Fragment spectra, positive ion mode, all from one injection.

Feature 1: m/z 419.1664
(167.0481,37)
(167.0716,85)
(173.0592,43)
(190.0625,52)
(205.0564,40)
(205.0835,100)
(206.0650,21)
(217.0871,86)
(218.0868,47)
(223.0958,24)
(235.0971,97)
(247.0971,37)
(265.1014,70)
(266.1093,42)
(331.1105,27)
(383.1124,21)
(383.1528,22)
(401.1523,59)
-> Tentative composition C22H27O8+. Retention time: 3.1 min.

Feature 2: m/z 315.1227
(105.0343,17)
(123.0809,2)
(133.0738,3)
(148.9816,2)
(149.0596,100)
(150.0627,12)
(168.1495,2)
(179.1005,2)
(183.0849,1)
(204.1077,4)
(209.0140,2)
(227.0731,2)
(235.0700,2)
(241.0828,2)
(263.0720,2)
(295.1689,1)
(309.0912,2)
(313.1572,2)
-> [M+H]+ of C18H18O5, probably Diethylene glycol dibenzoate, O=C(OCCOCCOC(=O)c1ccccc1)c1ccccc1. A better scan would help confirm this. Retention time: 3.1 min.
Fragment ions: 105.0343 = C7H5O+ benzoyl; 149.0596 = C9H9O2+ (*CCOC(=O)c1ccccc1)
Chance of each structure for C18H18O5 [M+H]+: Diethylene glycol dibenzoate, O=C(OCCOCCOC(=O)c1ccccc1)c1ccccc1 (0.87); not listed (0.13)

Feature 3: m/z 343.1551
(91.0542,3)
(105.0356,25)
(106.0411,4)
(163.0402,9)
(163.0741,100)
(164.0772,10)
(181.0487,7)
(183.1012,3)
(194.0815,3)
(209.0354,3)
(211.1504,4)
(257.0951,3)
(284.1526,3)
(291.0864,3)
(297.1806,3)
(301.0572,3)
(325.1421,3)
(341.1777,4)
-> [M+H]+ of C20H22O5; best candidate, uncertain: Di(propylene glycol) dibenzoate, CC(COCC(C)OC(=O)c1ccccc1)OC(=O)c1ccccc1. A better scan would help confirm this. Retention time: 3.1 min.
Fragment ions: 163.0402 = C9H7O3+; 163.0741 = C10H11O2+; 181.0487 = C9H9O4+; 211.1504 = C16H19+
Chance of each structure for C20H22O5 [M+H]+: Di(propylene glycol) dibenzoate, CC(COCC(C)OC(=O)c1ccccc1)OC(=O)c1ccccc1 (0.50); 2-(2-benzoyloxypropoxy)propyl benzoate, CC(COC(=O)c1ccccc1)OCC(C)OC(=O)c1ccccc1 (0.07); 3-(3-benzoyloxypropoxy)propyl benzoate, O=C(OCCCOCCCOC(=O)c1ccccc1)c1ccccc1 (0.05); not listed (0.38)

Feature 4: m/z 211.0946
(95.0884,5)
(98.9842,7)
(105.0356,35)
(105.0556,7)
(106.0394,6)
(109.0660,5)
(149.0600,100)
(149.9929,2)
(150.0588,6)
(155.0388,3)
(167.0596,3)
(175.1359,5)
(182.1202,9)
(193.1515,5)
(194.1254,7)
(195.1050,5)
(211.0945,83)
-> [M+H]+ of C11H14O4, probably 2-(2-Hydroxyethoxy)ethyl benzoate, O=C(OCCOCCO)c1ccccc1. A better scan would help confirm this. Retention time: 3.1 min.
Fragment ions: 105.0556 = C4H9O3+ (*OCCOCCO); 109.0660 = C7H9O+; 149.0600 = C9H9O2+ (*CCOC(=O)c1ccccc1); 211.0945 = C11H15O4+ precursor
Chance of each structure for C11H14O4 [M+H]+: 2-(2-Hydroxyethoxy)ethyl benzoate, O=C(OCCOCCO)c1ccccc1 (0.76); not listed (0.24)

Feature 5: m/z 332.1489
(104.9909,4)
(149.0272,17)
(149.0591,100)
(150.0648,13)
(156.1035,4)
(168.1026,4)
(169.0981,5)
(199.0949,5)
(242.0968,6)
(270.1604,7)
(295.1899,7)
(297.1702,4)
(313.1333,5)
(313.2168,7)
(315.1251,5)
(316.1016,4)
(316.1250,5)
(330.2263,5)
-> Ion C18H22NO5+, likely [M+NH4]+ of C18H18O5; structure open. Retention time: 3.2 min.
Fragment ions: 149.0591 = C9H9O2+; 156.1035 = C8H14NO2+; 168.1026 = C9H14NO2+; 199.0949 = C10H15O4+; 242.0968 = C18H12N+; 315.1251 = C18H19O5+
Chance of each structure for C18H18O5 [M+NH4]+: Diethylene glycol dibenzoate, O=C(OCCOCCOC(=O)c1ccccc1)c1ccccc1 (0.25); not listed (0.75)

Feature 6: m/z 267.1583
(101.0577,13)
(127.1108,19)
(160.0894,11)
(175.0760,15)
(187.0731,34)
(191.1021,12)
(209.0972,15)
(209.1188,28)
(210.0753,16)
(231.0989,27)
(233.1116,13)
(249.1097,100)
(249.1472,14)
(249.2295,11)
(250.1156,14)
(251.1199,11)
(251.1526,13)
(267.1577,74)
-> The ion is C15H23O4+. A better scan would help confirm this. Some main peaks are unassigned, so the spectrum may be mixed. Retention time: 3.2 min.

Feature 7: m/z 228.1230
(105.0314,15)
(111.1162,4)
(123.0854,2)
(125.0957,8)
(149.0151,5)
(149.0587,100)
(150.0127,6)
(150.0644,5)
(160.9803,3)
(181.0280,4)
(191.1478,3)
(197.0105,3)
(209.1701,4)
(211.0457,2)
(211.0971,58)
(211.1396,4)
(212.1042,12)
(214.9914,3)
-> [M+NH4]+ of C11H14O4, probably 2-(2-Hydroxyethoxy)ethyl benzoate, O=C(OCCOCCO)c1ccccc1. Likely class: Benzene and substituted derivatives. Retention time: 3.3 min.
Fragment ions: 111.1162 = C8H15+; 125.0957 = C8H13O+; 149.0587 = C9H9O2+ (*CCOC(=O)c1ccccc1); 211.0971 = C11H15O4+
Chance of each structure for C11H14O4 [M+NH4]+: 2-(2-Hydroxyethoxy)ethyl benzoate, O=C(OCCOCCO)c1ccccc1 (0.73); not listed (0.27)

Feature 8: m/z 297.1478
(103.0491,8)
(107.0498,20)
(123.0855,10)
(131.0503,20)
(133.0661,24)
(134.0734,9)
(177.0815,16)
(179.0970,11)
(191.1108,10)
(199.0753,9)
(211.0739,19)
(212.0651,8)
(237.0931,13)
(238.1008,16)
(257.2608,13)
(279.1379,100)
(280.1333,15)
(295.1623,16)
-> Tentative composition C19H21O3+. Retention time: 3.3 min.
Fragment ions: 107.0498 = C7H7O+; 131.0503 = C9H7O+; 133.0661 = C9H9O+; 199.0753 = C13H11O2+; 211.0739 = C14H11O2+; 237.0931 = C16H13O2+; 279.1379 = C19H19O2+
Chance of each structure for C19H20O3 [M+H]+: Cryptotanshinone, CC1COC2=C1C(=O)C(=O)c1c2ccc2c1CCCC2(C)C (0.24); not listed (0.76)

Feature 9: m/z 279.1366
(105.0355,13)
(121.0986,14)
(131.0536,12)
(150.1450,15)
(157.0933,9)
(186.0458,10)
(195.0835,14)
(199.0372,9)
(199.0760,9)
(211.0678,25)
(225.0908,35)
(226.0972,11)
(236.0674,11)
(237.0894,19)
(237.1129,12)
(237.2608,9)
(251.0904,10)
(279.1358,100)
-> The ion is C19H19O2+. A better scan would help confirm this. Retention time: 3.3 min.

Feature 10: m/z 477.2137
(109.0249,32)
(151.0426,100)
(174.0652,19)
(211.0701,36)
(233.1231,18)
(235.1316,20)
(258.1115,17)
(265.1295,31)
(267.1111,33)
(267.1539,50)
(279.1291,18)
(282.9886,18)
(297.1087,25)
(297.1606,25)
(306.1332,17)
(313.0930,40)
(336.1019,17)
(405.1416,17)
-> Tentative composition C25H33O9+. A better scan would help confirm this. Some main peaks are unassigned, so the spectrum may be mixed. Retention time: 3.3 min.

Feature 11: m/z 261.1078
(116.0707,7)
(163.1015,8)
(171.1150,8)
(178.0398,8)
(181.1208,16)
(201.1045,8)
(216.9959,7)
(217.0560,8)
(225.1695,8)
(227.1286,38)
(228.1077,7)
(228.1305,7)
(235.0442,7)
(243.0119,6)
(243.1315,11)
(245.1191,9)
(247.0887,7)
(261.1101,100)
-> Tentative composition C13H18NaO4+. Another ion of the same compound would help confirm this. Retention time: 3.3 min.

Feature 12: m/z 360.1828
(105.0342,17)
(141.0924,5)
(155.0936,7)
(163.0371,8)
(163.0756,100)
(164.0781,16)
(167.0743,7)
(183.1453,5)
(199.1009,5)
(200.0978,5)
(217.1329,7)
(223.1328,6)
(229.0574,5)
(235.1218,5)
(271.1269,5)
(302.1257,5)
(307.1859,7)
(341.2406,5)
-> [M+NH4]+ of C20H22O5; a weak lead is Di(propylene glycol) dibenzoate, CC(COCC(C)OC(=O)c1ccccc1)OC(=O)c1ccccc1 or something close to it. A better scan would help confirm this. Retention time: 3.3 min.
Fragment ions: 105.0342 = C7H5O+; 141.0924 = C8H13O2+; 163.0756 = C10H11O2+; 223.1328 = C13H19O3+
Chance of each structure for C20H22O5 [M+NH4]+: Di(propylene glycol) dibenzoate, CC(COCC(C)OC(=O)c1ccccc1)OC(=O)c1ccccc1 (0.23); 2-(2-benzoyloxypropoxy)propyl benzoate, CC(COC(=O)c1ccccc1)OCC(C)OC(=O)c1ccccc1 (0.08); 2-(1-benzoyloxypropan-2-yloxy)propyl benzoate, CC(COC(=O)c1ccccc1)OC(C)COC(=O)c1ccccc1 (0.07); 3-(3-benzoyloxypropoxy)propyl benzoate, O=C(OCCCOCCCOC(=O)c1ccccc1)c1ccccc1 (0.06); not listed (0.56)

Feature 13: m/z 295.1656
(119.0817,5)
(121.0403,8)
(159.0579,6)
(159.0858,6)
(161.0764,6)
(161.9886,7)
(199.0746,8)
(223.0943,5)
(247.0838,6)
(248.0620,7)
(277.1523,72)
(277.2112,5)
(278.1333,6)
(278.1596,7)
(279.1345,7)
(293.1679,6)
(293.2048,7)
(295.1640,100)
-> Candidate ion formulas, none certain: C15H23N2O4+, score 0.42. Retention time: 3.4 min.

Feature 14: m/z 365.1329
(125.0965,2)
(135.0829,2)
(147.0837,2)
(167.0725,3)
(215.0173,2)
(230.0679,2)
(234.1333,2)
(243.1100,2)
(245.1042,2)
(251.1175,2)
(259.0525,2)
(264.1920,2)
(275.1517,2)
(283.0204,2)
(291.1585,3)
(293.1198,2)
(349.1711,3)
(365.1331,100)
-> The ion is C20H22NaO5+. Another ion of the same compound would help confirm this. Retention time: 3.4 min.

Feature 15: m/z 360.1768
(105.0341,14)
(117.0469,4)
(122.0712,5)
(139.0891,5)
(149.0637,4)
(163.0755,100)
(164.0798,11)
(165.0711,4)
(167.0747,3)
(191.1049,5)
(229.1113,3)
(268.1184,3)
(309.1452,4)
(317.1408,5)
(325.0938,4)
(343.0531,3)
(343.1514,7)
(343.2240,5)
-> [M+NH4]+ of C20H22O5; probably Di(propylene glycol) dibenzoate, CC(COCC(C)OC(=O)c1ccccc1)OC(=O)c1ccccc1 or a near isomer. Likely class: Benzene and substituted derivatives. A better scan would help confirm this. Retention time: 3.4 min.
Fragment ions: 105.0341 = C7H5O+; 163.0755 = C10H11O2+; 165.0711 = C13H9+; 191.1049 = C12H15O2+; 317.1408 = C18H21O5+; 343.1514 = C20H23O5+
Chance of each structure for C20H22O5 [M+NH4]+: Di(propylene glycol) dibenzoate, CC(COCC(C)OC(=O)c1ccccc1)OC(=O)c1ccccc1 (0.46); 2-(2-benzoyloxypropoxy)propyl benzoate, CC(COC(=O)c1ccccc1)OCC(C)OC(=O)c1ccccc1 (0.19); 2-(1-benzoyloxypropan-2-yloxy)propyl benzoate, CC(COC(=O)c1ccccc1)OC(C)COC(=O)c1ccccc1 (0.09); 3-(3-benzoyloxypropoxy)propyl benzoate, O=C(OCCCOCCCOC(=O)c1ccccc1)c1ccccc1 (0.08); not listed (0.18)

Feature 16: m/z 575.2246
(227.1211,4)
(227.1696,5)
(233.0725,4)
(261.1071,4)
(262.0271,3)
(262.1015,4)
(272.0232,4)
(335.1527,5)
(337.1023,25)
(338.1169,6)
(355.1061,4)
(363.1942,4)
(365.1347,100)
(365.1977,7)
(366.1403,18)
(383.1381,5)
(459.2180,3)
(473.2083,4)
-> Ion C31H36NaO9+, likely [M+Na]+ of C31H36O9; structure open. A better scan would help confirm this. Retention time: 3.4 min.
Fragment ions: 335.1527 = C18H23O6+; 337.1023 = C18H18NaO5+; 383.1381 = C18H23O9+

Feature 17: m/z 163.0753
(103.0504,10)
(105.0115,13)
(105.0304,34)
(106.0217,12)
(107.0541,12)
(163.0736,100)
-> The ion is C10H11O2+. A better scan would help confirm this. Retention time: 3.4 min.

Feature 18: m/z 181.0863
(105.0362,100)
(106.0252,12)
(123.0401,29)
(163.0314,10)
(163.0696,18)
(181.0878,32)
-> The ion is C10H13O3+. A better scan would help confirm this. Some main peaks are unassigned, so the spectrum may be mixed. Retention time: 3.4 min.

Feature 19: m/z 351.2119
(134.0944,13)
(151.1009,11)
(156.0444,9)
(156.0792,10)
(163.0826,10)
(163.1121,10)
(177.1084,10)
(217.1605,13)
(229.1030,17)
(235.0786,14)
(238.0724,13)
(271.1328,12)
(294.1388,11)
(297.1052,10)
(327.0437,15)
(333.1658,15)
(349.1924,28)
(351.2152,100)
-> Tentative composition C18H32NaO5+. Another ion of the same compound would help confirm this. Retention time: 3.4 min.

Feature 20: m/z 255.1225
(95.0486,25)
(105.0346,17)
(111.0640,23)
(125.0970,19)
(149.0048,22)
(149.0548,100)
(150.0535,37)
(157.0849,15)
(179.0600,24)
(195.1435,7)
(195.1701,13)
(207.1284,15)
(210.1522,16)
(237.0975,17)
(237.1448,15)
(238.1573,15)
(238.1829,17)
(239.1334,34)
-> Tentative composition C13H19O5+. A better scan would help confirm this. Some main peaks are unassigned, so the spectrum may be mixed. Retention time: 3.5 min.

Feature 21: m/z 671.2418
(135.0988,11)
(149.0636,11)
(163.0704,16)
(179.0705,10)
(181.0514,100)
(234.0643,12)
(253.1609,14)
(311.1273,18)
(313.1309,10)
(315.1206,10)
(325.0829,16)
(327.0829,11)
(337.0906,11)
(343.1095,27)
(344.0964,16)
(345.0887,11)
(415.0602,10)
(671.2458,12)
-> Unknown. Retention time: 3.5 min.

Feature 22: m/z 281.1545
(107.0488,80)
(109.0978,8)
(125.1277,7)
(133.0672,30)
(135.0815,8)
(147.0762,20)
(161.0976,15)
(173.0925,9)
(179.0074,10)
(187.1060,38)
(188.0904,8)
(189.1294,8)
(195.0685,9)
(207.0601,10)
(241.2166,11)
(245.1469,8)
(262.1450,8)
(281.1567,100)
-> The ion is C19H21O2+. A better scan would help confirm this. Retention time: 3.5 min.

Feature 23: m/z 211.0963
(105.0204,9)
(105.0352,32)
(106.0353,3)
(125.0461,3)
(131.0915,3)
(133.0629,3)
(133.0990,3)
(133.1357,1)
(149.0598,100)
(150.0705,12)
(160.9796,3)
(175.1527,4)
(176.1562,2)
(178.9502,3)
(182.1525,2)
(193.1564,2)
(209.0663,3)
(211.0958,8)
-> [M+H]+ of C11H14O4, probably 2-(2-Hydroxyethoxy)ethyl benzoate, O=C(OCCOCCO)c1ccccc1. Likely class: Benzene and substituted derivatives. A better scan would help confirm this. Retention time: 3.5 min.
Fragment ions: 105.0352 = C7H5O+ benzoyl; 149.0598 = C9H9O2+ (*CCOC(=O)c1ccccc1); 211.0958 = C11H15O4+ precursor
Chance of each structure for C11H14O4 [M+H]+: 2-(2-Hydroxyethoxy)ethyl benzoate, O=C(OCCOCCO)c1ccccc1 (0.76); not listed (0.24)

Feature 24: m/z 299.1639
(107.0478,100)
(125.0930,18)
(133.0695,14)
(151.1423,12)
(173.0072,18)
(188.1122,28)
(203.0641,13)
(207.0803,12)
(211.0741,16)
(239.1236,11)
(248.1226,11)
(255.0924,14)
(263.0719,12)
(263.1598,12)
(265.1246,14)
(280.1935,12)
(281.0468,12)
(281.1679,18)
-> Tentative composition C19H23O3+. Some main peaks are unassigned, so the spectrum may be mixed. Retention time: 3.5 min.

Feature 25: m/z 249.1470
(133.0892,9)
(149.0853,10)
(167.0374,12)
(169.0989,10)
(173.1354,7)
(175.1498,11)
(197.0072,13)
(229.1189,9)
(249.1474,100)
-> Tentative composition C15H21O3+. A better scan would help confirm this. Retention time: 3.5 min.

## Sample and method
Organism: Homo sapiens
Mass spectrometer: maXis
Preparation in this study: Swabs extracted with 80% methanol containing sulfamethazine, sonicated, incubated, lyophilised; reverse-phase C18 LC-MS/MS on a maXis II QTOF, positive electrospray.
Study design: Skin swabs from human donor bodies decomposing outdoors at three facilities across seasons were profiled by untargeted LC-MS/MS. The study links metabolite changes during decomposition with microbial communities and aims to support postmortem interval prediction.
Sample: method: reverse phase C18, positive ESI, maXis II; treatment: decomposition of donor body outdoors; material: skin swab; extract: 80% methanol; clinical group: deceased
Data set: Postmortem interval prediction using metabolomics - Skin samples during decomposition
